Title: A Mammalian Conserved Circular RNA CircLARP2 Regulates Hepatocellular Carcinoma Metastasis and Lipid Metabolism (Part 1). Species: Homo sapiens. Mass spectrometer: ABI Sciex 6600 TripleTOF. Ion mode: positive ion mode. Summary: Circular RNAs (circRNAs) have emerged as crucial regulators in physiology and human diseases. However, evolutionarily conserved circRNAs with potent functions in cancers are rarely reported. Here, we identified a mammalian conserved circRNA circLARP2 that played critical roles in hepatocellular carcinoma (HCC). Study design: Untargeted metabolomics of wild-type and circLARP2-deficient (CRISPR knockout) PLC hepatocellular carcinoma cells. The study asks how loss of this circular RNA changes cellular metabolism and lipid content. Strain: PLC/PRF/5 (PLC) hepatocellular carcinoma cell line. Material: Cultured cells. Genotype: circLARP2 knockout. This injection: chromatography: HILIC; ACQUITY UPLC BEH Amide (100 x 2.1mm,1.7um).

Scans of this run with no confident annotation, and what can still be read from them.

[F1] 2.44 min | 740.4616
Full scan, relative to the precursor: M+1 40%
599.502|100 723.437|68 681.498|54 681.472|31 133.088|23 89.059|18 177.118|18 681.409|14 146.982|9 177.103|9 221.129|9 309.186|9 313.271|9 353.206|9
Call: A weak lead: PC 30:2, C38H72NO8P, [M+K]+. This ion alone may not settle the call. Estimated probability 0.66.
Peak formulas, by exact mass: 723.437: C38H69KO8P+ (NH3 lost) | 313.271: C19H37O3+ | 309.186: C21H25O2+

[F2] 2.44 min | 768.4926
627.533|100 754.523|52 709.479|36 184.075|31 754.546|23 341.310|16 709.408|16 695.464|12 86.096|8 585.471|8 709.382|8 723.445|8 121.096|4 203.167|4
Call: Tentative composition C40H76KNO8P+. This ion alone may not settle the call. Estimated probability 0.84. The spectrum may be mixed.
Peak formulas, by exact mass: 86.096: C5H12N+

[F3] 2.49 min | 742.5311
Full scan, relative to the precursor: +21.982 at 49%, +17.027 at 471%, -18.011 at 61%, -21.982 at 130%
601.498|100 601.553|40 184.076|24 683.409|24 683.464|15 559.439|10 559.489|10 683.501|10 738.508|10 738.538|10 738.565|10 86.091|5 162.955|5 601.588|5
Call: A weak lead: PE 36:3, C41H76NO8P, [M+H]+. A better scan would help confirm this. Estimated probability 0.70.
Peak formulas, by exact mass: 683.501: C39H72O7P+ (C2H5NO lost) | 683.464: C38H68O8P+ (C3H9N lost) | 601.553: C40H73O3+ | 559.439: C35H59O5+ | 184.076: C12H10NO+

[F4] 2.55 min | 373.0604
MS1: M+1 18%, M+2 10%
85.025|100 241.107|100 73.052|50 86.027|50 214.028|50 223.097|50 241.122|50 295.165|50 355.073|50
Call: The ion is C16H18KN2O4S+. This ion alone may not settle the call. Some main peaks are unassigned, so the spectrum may be mixed.

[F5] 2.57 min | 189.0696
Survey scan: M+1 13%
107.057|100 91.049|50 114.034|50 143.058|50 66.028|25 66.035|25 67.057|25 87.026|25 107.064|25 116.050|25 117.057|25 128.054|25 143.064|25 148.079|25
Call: Precursor loses CH2O2 to 143.064. Fragments with one fitting formula: 66.035 C4H4N+.

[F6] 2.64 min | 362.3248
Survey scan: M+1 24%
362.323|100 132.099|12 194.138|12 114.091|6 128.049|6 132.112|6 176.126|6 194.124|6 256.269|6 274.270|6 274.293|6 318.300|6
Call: Tentative composition C20H44NO4+.

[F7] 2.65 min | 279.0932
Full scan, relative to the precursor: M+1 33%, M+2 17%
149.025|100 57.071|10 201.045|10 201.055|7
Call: The ion is C18H16OP+. Some main peaks are unassigned, so the spectrum may be mixed.

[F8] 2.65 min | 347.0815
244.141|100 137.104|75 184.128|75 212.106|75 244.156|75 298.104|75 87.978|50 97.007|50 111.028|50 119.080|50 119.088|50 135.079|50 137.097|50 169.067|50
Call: Tentative composition C19H17NaO3P+. This ion alone may not settle the call. Some main peaks are unassigned, so the spectrum may be mixed. The spectrum may be mixed.
